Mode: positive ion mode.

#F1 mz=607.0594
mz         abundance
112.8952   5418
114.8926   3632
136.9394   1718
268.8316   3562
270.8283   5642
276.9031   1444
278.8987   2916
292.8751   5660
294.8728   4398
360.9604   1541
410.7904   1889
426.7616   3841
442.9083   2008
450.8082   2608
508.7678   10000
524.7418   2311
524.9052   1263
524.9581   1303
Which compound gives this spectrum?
Likely inorganic or metal-containing ion. RT 0.4 min.

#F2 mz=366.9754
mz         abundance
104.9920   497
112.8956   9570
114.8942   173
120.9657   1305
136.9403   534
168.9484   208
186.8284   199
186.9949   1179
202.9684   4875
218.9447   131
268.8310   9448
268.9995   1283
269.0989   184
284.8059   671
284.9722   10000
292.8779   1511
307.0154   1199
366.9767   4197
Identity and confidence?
Likely inorganic or metal-containing ion. RT 0.4 min.

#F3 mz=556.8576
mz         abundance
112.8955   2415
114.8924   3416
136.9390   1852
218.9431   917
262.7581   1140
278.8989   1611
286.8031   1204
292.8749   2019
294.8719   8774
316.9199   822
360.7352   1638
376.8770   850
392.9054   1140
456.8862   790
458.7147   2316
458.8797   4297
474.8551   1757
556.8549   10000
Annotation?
Likely inorganic or metal-containing ion. RT 0.4 min.

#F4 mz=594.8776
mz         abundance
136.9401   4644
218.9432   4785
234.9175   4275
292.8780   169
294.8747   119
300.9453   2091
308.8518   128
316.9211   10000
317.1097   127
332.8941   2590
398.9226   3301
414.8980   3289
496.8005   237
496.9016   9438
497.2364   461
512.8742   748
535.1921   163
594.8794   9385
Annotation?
Likely inorganic or metal-containing ion. RT 0.4 min.

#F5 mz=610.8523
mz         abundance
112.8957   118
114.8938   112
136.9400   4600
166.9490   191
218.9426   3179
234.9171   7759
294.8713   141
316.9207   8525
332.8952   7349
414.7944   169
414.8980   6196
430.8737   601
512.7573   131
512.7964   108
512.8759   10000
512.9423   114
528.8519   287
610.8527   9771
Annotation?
Likely inorganic or metal-containing ion. RT 0.4 min.

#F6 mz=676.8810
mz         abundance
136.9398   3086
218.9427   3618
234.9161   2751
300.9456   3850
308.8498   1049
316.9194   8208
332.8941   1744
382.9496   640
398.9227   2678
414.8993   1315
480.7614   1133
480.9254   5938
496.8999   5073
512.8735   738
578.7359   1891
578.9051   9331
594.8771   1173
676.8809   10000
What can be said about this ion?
Likely inorganic or metal-containing ion. RT 0.4 min.

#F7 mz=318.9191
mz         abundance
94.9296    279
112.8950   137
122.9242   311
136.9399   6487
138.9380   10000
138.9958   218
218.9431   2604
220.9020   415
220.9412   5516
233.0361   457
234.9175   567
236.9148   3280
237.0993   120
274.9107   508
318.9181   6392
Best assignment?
Likely inorganic or metal-containing ion. RT 0.4 min.

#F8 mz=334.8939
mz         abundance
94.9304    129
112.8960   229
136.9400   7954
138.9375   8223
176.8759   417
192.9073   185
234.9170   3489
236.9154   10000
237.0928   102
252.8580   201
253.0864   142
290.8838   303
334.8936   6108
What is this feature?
Likely inorganic or metal-containing ion. RT 0.4 min.

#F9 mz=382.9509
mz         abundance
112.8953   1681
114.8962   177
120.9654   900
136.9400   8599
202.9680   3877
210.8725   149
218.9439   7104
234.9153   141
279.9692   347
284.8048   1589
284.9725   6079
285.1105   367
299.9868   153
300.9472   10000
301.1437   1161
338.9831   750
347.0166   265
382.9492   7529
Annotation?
Likely inorganic or metal-containing ion. RT 0.4 min.

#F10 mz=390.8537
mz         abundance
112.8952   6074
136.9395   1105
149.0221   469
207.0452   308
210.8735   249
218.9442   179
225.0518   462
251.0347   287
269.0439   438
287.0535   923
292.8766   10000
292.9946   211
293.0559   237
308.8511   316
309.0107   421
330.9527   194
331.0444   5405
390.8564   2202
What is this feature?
Likely inorganic or metal-containing ion. RT 0.4 min.

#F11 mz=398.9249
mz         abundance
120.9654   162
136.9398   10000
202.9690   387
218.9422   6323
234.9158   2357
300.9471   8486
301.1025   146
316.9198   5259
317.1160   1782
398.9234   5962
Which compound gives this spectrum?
Likely inorganic or metal-containing ion. RT 0.4 min.

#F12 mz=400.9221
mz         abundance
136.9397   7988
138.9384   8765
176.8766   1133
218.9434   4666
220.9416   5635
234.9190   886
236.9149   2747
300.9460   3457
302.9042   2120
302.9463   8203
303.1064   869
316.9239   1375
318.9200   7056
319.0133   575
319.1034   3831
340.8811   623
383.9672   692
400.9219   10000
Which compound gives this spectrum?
Likely inorganic or metal-containing ion. RT 0.4 min.

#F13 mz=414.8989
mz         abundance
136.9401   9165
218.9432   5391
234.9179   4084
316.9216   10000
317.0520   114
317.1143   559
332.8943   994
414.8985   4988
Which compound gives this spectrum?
Likely inorganic or metal-containing ion. RT 0.4 min.

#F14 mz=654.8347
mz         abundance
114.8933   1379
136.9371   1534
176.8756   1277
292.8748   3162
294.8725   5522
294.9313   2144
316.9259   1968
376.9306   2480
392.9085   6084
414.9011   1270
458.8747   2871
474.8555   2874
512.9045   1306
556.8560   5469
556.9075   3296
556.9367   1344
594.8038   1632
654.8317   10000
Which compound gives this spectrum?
Likely inorganic or metal-containing ion. RT 0.5 min.

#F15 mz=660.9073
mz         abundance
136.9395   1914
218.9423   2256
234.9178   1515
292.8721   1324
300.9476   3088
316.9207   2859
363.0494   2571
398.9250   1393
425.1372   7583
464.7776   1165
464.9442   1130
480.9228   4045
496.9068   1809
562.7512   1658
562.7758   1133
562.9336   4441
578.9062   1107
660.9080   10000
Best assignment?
Likely inorganic or metal-containing ion. RT 0.5 min.

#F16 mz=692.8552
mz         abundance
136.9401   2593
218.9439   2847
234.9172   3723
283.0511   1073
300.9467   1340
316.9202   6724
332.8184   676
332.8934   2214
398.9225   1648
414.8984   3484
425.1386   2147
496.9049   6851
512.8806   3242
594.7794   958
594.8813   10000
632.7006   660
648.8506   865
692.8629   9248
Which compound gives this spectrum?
Likely inorganic or metal-containing ion. RT 0.5 min.

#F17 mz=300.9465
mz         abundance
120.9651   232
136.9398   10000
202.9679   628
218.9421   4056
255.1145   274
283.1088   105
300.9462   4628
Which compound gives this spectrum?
Likely inorganic or metal-containing ion. RT 0.5 min.

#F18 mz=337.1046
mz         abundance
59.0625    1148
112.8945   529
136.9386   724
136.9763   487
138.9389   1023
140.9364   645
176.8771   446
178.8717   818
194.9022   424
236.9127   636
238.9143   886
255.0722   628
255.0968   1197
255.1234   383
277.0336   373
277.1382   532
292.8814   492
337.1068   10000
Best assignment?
Tentative composition C18H18NaO5+. This ion alone may not settle the call. RT 0.5 min.

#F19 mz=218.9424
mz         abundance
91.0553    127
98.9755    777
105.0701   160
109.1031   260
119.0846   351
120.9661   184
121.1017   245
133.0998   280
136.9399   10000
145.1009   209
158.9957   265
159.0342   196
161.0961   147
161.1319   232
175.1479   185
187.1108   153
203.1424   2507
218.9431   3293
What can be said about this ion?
Likely inorganic or metal-containing ion. A better scan would help confirm this. RT 0.5 min.

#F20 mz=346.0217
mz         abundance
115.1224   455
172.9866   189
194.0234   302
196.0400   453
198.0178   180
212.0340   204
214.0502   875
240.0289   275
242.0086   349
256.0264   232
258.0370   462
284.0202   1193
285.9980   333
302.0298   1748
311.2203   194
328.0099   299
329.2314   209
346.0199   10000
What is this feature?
Likely metal adduct ion. RT 0.5 min.

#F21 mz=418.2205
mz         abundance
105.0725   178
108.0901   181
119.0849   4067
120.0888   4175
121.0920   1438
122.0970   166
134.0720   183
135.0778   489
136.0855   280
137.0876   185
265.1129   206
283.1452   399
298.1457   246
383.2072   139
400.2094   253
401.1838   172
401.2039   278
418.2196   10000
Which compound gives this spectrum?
Tentative composition C23H32NO6+. The call may need more than this one scan. RT 0.6 min.

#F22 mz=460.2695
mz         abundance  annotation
74.0979    66
107.0849   82         C8H11+
117.0692   52
119.0855   1597       C9H11+
129.0564   61
133.0674   58
135.0802   254        C9H11O+
147.0666   63
281.1399   263
295.1192   60
407.3135   79
415.2118   1702       C24H31O6+
443.2040   2010
443.3067   92
443.3264   55
460.2690   10000      C26H38NO6+ (precursor)
What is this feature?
Tentative composition C26H38NO6+. RT 0.6 min.

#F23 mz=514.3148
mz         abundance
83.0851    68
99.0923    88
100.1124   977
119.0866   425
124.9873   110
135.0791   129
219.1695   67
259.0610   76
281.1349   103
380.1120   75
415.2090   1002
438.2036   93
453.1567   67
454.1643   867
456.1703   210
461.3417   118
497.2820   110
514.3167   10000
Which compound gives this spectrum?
Low-mass fragments fit 100.1124 C6H14N+, 99.0923 C5H11N2+, 83.0851 C6H11+. RT 0.6 min.

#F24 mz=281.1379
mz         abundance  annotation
61.0301    332
69.0354    1075
85.0305    514
91.0543    844        C7H7+
105.0704   335
107.0852   2712       C8H11+
111.0454   341
119.0862   514        C9H11+
129.0543   746        C6H9O3+
133.0647   1990       C9H9O+
135.0795   10000      C9H11O+
147.0639   1322       C6H11O4+
149.0212   1700
150.0266   2003
151.0289   2053
206.0883   325
263.1723   334
281.1385   9683       C15H21O5+ (precursor)
What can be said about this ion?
Likely formula C15H20O5 ([M+H]+, ion C15H21O5+). RT 0.6 min.

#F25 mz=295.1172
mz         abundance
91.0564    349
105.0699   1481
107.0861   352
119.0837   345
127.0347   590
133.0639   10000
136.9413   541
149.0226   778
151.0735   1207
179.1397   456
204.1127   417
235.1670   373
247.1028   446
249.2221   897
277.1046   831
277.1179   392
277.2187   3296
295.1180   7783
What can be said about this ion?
Precursor loses C6H10O5 to 133.0639. Low-mass fragments fit 105.0699 C8H9+. RT 0.7 min.

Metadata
Study design: Plasma from patients in an intensive weight management clinic was profiled by untargeted metabolomics. Patients differed in glycemic status (normoglycemic, pre-diabetic, diabetic) and in the presence of neuropathy. The design supports comparing these groups.
Method: reversed-phase LC-MS QTOF positive mode
Run type: pooled QC
Project: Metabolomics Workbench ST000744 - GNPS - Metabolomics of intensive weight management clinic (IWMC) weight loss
Tags: Metabolomics Workbench, ST000744, MS analysis
